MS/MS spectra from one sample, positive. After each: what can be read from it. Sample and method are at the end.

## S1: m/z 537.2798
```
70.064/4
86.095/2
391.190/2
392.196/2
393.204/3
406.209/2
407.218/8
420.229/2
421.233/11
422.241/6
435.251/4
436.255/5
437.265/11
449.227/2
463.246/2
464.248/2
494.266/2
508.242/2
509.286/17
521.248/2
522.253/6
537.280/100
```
Ion formula probably C33H37N4O3+. This scan alone may not settle the call. Elutes at 500 s.
Candidates for C33H36N4O3 [M+H]+, with the chance of each: C=Cc1c(C)c2cc3nc(c(C)c4nc(cc5[nH]c(cc1[nH]2)c(C)c5CC)C(C)=C4)C(CCC(=O)OC=O)C3C: 13%; C=Cc1c2[nH]c(c1C)C=C1NC(=C3CC(=O)OC(=O)c4c3[nH]c(c4C)C=c3[nH]c(c(C)c3CC)=C2)C(CC)C1C: 7%; other: 80%
Peaks: 537.280 = precursor; 509.286 = C32H37N4O2+; 463.246 = C30H31N4O+; 449.227 = C30H29N2O2+; 422.241 = C25H32N3O3+; 406.209 = C24H28N3O3+; 392.196 = C23H26N3O3+; 391.190 = C26H23N4+; 86.095 = C5H12N+; 70.064 = C4H8N+

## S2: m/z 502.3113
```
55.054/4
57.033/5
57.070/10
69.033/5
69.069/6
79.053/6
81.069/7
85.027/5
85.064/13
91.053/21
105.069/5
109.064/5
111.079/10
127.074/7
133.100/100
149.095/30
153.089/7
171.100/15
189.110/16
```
[M+NH4]+ of C29H40O6, probably CCCc1ccc(C2OC(C(O)CO)C3OC(c4ccc(CCC)cc4)OC(CCC)C3O2)cc1. This scan alone may not settle the call. Elutes at 514 s.
Candidates for C29H40O6 [M+NH4]+, with the chance of each: CCCc1ccc(C2OC(C(O)CO)C3OC(c4ccc(CCC)cc4)OC(CCC)C3O2)cc1: 72%; other: 28%
Peaks: 189.110 = C9H17O4+; 171.100 = C9H15O3+; 153.089 = C9H13O2+; 149.095 = C10H13O+; 133.100 = C10H13+; 127.074 = C7H11O2+; 111.079 = C7H11O+; 109.064 = C7H9O+; 105.069 = C8H9+; 91.053 = C7H7+ benzyl/tropylium; 85.064 = C5H9O+; 85.027 = C4H5O2+; 81.069 = C6H9+; 79.053 = C6H7+; 69.069 = C5H9+; 69.033 = C4H5O+; 57.070 = C4H9+; 57.033 = C3H5O+; 55.054 = C4H7+

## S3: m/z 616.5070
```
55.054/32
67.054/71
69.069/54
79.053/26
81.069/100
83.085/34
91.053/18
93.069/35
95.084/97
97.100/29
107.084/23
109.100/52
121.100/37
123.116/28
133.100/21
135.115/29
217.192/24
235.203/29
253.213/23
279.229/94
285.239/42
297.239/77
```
C35H70NO7+; most likely C35H66O7 as [M+NH4]+. No structure assigned. This scan alone may not settle the call. Elutes at 509 s.
Peaks: 297.239 = C18H33O3+; 279.229 = C18H31O2+; 235.203 = C16H27O+; 135.115 = C10H15+; 133.100 = C10H13+; 123.116 = C9H15+; 121.100 = C9H13+; 109.100 = C8H13+; 107.084 = C8H11+; 97.100 = C7H13+; 95.084 = C7H11+; 93.069 = C7H9+; 91.053 = C7H7+; 83.085 = C6H11+; 81.069 = C6H9+; 79.053 = C6H7+; 69.069 = C5H9+; 67.054 = C5H7+; 55.054 = C4H7+

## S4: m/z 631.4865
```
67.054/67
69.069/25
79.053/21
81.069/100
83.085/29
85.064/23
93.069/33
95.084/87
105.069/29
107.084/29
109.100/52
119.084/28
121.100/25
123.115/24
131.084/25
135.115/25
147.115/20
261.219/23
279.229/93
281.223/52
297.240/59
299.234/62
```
Fragments with one fitting formula: 83.085 C6H11+, 69.069 C5H9+. Elutes at 509 s.

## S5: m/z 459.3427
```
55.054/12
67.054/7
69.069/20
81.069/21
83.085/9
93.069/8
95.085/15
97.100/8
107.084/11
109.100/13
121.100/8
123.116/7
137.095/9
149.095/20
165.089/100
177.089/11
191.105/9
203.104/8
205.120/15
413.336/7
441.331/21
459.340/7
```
Ion formula probably C29H47O4+. This scan alone may not settle the call. Elutes at 502 s.
Candidates for C29H46O4 [M+H]+, with the chance of each: Cc1c(C)c2c(c(C=O)c1O)CCC(C)(C(=O)CCC(C)CCCC(C)CCCC(C)C)O2: 10%; CC(=CCCC(C)CCCC(C)CCCC1(C)CCc2c(C)c(O)c(C)c(C)c2O1)C(=O)O (in silico): 8%; other: 82%
Peaks: 205.120 = C13H17O2+; 203.104 = C13H15O2+; 191.105 = C12H15O2+; 177.089 = C11H13O2+; 165.089 = C10H13O2+; 149.095 = C10H13O+; 137.095 = C9H13O+; 123.116 = C9H15+; 121.100 = C9H13+; 109.100 = C8H13+; 107.084 = C8H11+; 97.100 = C7H13+; 95.085 = C7H11+; 93.069 = C7H9+; 83.085 = C6H11+; 81.069 = C6H9+; 69.069 = C5H9+; 67.054 = C5H7+; 55.054 = C4H7+

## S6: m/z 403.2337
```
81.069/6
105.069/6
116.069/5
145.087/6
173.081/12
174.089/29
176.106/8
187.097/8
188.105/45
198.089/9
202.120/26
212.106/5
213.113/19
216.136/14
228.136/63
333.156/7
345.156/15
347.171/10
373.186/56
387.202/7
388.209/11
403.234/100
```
Precursor loses C4H8 to 347.171. Fragments with one fitting formula: 116.069 C5H10NO2+. Candidate ion formulas, none certain: C20H35O8+ (score 0.39, explains 97%). Elutes at 512 s.

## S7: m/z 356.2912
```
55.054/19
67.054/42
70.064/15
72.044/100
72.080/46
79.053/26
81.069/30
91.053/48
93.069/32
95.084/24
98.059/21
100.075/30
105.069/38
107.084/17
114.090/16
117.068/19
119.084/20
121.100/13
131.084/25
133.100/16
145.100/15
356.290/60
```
A weak lead: FA 22:6 amide of dimethylamine, C24H37NO, [M+H]+. Elutes at 509 s.
Peaks: 145.100 = C11H13+; 133.100 = C10H13+; 131.084 = C10H11+; 121.100 = C9H13+; 119.084 = C9H11+; 117.068 = C9H9+; 114.090 = C6H12NO+; 107.084 = C8H11+; 105.069 = C8H9+; 100.075 = C5H10NO+; 98.059 = C5H8NO+; 95.084 = C7H11+; 93.069 = C7H9+; 91.053 = C7H7+; 81.069 = C6H9+; 79.053 = C6H7+; 72.080 = C4H10N+; 72.044 = C3H6NO+; 70.064 = C4H8N+; 67.054 = C5H7+; 55.054 = C4H7+

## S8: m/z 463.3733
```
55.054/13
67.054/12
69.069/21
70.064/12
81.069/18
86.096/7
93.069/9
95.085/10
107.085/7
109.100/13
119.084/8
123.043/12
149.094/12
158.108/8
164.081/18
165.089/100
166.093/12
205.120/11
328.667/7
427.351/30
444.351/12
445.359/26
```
Precursor loses H2O to 445.359, 2 H2O to 427.351. Fragments with one fitting formula: 86.096 C5H12N+, 70.064 C4H8N+, 69.069 C5H9+, 55.054 C4H7+. Candidate ion formulas, none certain: C24H51N2O6+ (score 0.28, explains 90%). Elutes at 515 s.

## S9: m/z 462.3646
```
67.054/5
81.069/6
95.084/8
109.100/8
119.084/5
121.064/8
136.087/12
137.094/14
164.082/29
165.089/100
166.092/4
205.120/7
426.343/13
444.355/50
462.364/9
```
Precursor loses H2O to 444.355, 2 H2O to 426.343. Candidate ion formulas, none certain: C27H48N3O3+ (score 0.20, explains 97%). Elutes at 509 s.

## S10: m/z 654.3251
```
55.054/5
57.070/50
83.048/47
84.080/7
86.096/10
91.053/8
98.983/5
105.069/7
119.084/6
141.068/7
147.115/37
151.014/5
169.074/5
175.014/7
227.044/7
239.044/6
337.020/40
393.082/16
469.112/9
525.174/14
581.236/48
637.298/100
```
Ion formula probably C33H54NO8P2+. This scan alone may not settle the call. Elutes at 505 s.
Candidates for C33H50O8P2 [M+NH4]+, with the chance of each: CC(C)(C)c1ccc(OP2(=O)OCC3(CO2)COP(=O)(Oc2ccc(C(C)(C)C)cc2C(C)(C)C)OC3)c(C(C)(C)C)c1: 32%; other: 68%
Peaks: 637.298 = C33H51O8P2+; 581.236 = C29H43O8P2+; 469.112 = C21H27O8P2+; 393.082 = C15H23O8P2+; 175.014 = C6H8O4P+; 151.014 = C4H8O4P+; 147.115 = C11H15+; 119.084 = C9H11+; 105.069 = C8H9+; 98.983 = H4O4P+; 91.053 = C7H7+; 83.048 = C5H7O+; 57.070 = C4H9+; 55.054 = C4H7+

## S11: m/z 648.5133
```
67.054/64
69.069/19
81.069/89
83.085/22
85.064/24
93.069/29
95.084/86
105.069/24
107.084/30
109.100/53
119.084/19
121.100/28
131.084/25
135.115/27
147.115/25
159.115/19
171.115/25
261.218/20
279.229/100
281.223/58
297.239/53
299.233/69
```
C39H70NO6+; most likely C39H66O6 as [M+NH4]+. No structure assigned. Elutes at 508 s.
Peaks: 299.233 = C21H31O+; 279.229 = C18H31O2+; 261.218 = C18H29O+; 171.115 = C13H15+; 147.115 = C11H15+; 135.115 = C10H15+; 131.084 = C10H11+; 121.100 = C9H13+; 119.084 = C9H11+; 109.100 = C8H13+; 107.084 = C8H11+; 105.069 = C8H9+; 95.084 = C7H11+; 93.069 = C7H9+; 85.064 = C5H9O+; 83.085 = C6H11+; 81.069 = C6H9+; 69.069 = C5H9+; 67.054 = C5H7+

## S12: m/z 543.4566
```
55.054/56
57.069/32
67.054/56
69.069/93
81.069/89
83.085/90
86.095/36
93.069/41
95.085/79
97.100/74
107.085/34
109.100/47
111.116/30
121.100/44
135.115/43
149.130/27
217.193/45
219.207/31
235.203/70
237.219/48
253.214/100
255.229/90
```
Fragments with one fitting formula: 111.116 C8H15+, 97.100 C7H13+, 86.095 C5H12N+, 83.085 C6H11+, 69.069 C5H9+, 57.069 C4H9+, 55.054 C4H7+. Elutes at 499 s.

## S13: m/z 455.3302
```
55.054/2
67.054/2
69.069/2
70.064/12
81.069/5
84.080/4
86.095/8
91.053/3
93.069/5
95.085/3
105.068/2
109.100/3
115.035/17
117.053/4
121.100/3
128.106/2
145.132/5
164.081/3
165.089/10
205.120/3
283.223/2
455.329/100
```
Fragments with one fitting formula: 117.053 C5H9O3+, 86.095 C5H12N+, 84.080 C5H10N+, 70.064 C4H8N+, 69.069 C5H9+, 55.054 C4H7+. Elutes at 502 s.

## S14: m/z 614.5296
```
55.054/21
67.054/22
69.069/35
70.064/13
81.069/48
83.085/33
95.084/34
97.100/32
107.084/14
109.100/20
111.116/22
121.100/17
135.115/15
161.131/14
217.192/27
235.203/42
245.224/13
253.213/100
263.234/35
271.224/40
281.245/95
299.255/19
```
Ion formula probably C36H72NO6+. Another ion of the same compound would help confirm this. Elutes at 508 s.
Peaks: 299.255 = C18H35O3+; 281.245 = C18H33O2+; 271.224 = C16H31O3+; 263.234 = C18H31O+; 245.224 = C18H29+; 235.203 = C16H27O+; 161.131 = C12H17+; 135.115 = C10H15+; 121.100 = C9H13+; 111.116 = C8H15+; 109.100 = C8H13+; 107.084 = C8H11+; 97.100 = C7H13+; 95.084 = C7H11+; 83.085 = C6H11+; 81.069 = C6H9+; 70.064 = C4H8N+; 69.069 = C5H9+; 67.054 = C5H7+; 55.054 = C4H7+

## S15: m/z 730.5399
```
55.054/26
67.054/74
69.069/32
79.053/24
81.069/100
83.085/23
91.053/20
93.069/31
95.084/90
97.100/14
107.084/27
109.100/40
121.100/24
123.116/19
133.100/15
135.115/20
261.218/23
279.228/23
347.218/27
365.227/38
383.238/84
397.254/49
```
Ion formula probably C40H76NO10+. This scan alone may not settle the call. Elutes at 506 s.
Peaks: 383.238 = C28H31O+; 365.227 = C28H29+; 347.218 = C21H31O4+; 279.228 = C18H31O2+; 135.115 = C10H15+; 133.100 = C10H13+; 123.116 = C9H15+; 121.100 = C9H13+; 109.100 = C8H13+; 107.084 = C8H11+; 97.100 = C7H13+; 95.084 = C7H11+; 93.069 = C7H9+; 91.053 = C7H7+; 83.085 = C6H11+; 81.069 = C6H9+; 79.053 = C6H7+; 69.069 = C5H9+; 67.054 = C5H7+; 55.054 = C4H7+

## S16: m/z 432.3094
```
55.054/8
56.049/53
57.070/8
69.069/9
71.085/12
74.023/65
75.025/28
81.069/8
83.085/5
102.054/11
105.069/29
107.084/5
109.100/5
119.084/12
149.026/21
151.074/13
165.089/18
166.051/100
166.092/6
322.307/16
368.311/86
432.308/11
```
Candidate ion formulas, none certain: C26H42NO4+ (score 0.52, explains 92%). Under C26H42NO4+: assigned ions: 166.051 C8H8NO3+, 165.089 C10H13O2+, 151.074 C9H11O2+, 119.084 C9H11+, 109.100 C8H13+, 107.084 C8H11+, 105.069 C8H9+, 102.054 C4H8NO2+, 83.085 C6H11+, 81.069 C6H9+, 74.023 C2H4NO2+, 71.085 C5H11+, 69.069 C5H9+, 57.070 C4H9+, 56.049 C3H6N+, 55.054 C4H7+. Elutes at 504 s.

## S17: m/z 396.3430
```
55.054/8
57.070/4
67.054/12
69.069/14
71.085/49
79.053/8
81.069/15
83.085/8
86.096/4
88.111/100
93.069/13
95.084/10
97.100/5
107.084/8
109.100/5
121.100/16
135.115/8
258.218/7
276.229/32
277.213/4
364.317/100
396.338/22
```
Ion formula probably C24H46NO3+. This scan alone may not settle the call. Elutes at 500 s.
Peaks: 135.115 = C10H15+; 121.100 = C9H13+; 109.100 = C8H13+; 107.084 = C8H11+; 97.100 = C7H13+; 95.084 = C7H11+; 93.069 = C7H9+; 88.111 = C5H14N+; 86.096 = C5H12N+; 83.085 = C6H11+; 81.069 = C6H9+; 79.053 = C6H7+; 71.085 = C5H11+; 69.069 = C5H9+; 67.054 = C5H7+; 57.070 = C4H9+; 55.054 = C4H7+

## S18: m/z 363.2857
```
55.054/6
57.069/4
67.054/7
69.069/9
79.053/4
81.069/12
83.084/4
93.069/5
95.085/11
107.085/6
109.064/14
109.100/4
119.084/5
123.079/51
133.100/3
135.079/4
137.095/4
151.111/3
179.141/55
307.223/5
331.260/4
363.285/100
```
Tentatively methyl 11-(3,4-dimethyl-5-pentylfuran-2-yl)undec-10-enoate, CCCCCc1oc(C=CCCCCCCCCC(=O)OC)c(C)c1C or a related isomer (C23H38O3, [M+H]+). Likely class: Fatty Acyls. Elutes at 513 s.
Candidates for C23H38O3 [M+H]+, with the chance of each: methyl 11-(3,4-dimethyl-5-pentylfuran-2-yl)undec-10-enoate, CCCCCc1oc(C=CCCCCCCCCC(=O)OC)c(C)c1C: 57%; other: 43%
Peaks: 363.285 = precursor; 331.260 = C22H35O2+; 307.223 = C19H31O3+; 179.141 = C12H19O+; 151.111 = C10H15O+; 137.095 = C9H13O+; 135.079 = C9H11O+; 133.100 = C10H13+; 123.079 = C8H11O+; 119.084 = C9H11+; 109.100 = C8H13+; 109.064 = C7H9O+; 107.085 = C8H11+; 95.085 = C7H11+; 93.069 = C7H9+; 83.084 = C6H11+; 81.069 = C6H9+; 79.053 = C6H7+; 69.069 = C5H9+; 67.054 = C5H7+; 57.069 = C4H9+; 55.054 = C4H7+

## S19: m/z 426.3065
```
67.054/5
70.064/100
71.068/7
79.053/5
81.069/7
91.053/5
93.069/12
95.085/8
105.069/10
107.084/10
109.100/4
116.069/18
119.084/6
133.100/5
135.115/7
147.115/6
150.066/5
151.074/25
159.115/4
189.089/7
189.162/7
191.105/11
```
Candidate ion formulas, none certain: C20H44NO8+ (score 0.58, explains 96%); C24H44NO3S+ (score 0.17, explains 96%). Under C20H44NO8+: fragments: 191.105 C12H15O2+, 189.162 C14H21+, 189.089 C12H13O2+, 151.074 C9H11O2+, 147.115 C11H15+, 135.115 C10H15+, 133.100 C10H13+, 119.084 C9H11+, 116.069 C5H10NO2+, 109.100 C8H13+, 107.084 C8H11+, 105.069 C8H9+, 95.085 C7H11+, 93.069 C7H9+, 91.053 C7H7+, 81.069 C6H9+, 79.053 C6H7+, 70.064 C4H8N+, 67.054 C5H7+. Elutes at 497 s.

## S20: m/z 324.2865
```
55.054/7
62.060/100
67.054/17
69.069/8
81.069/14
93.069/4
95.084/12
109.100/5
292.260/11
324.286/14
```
Probably NAE 18:2, C20H37NO2, as [M+H]+. This scan alone may not settle the call. Elutes at 511 s.
Peaks: 324.286 = precursor; 292.260 = C19H34NO+; 109.100 = C8H13+; 95.084 = C7H11+; 93.069 = C7H9+; 81.069 = C6H9+; 69.069 = C5H9+; 67.054 = C5H7+; 62.060 = C2H8NO+; 55.054 = C4H7+

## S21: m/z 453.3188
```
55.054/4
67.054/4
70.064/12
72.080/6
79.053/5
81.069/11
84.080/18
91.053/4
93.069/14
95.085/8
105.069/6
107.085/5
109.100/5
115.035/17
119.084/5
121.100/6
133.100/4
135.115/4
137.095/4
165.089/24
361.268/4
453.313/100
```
Fragments with one fitting formula: 84.080 C5H10N+, 72.080 C4H10N+, 70.064 C4H8N+, 55.054 C4H7+. Elutes at 500 s.

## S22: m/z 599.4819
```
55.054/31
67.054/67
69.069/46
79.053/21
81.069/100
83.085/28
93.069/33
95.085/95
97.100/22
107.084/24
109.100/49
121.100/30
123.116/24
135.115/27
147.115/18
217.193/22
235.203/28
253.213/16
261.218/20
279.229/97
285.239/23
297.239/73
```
Ion formula probably C35H67O7+. Elutes at 498 s.
Peaks: 297.239 = C18H33O3+; 285.239 = C17H33O3+; 279.229 = C18H31O2+; 261.218 = C18H29O+; 253.213 = C16H29O2+; 235.203 = C16H27O+; 217.193 = C16H25+; 147.115 = C11H15+; 135.115 = C10H15+; 123.116 = C9H15+; 121.100 = C9H13+; 109.100 = C8H13+; 107.084 = C8H11+; 97.100 = C7H13+; 95.085 = C7H11+; 93.069 = C7H9+; 83.085 = C6H11+; 81.069 = C6H9+; 79.053 = C6H7+; 69.069 = C5H9+; 67.054 = C5H7+; 55.054 = C4H7+

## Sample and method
Source: Mus musculus
Instrument: Q Exactive
Strain: C57BL/6J
Material: feces
Method: Q Exactive
Study: Hyperglycemic Gut Antibiotic Resilience
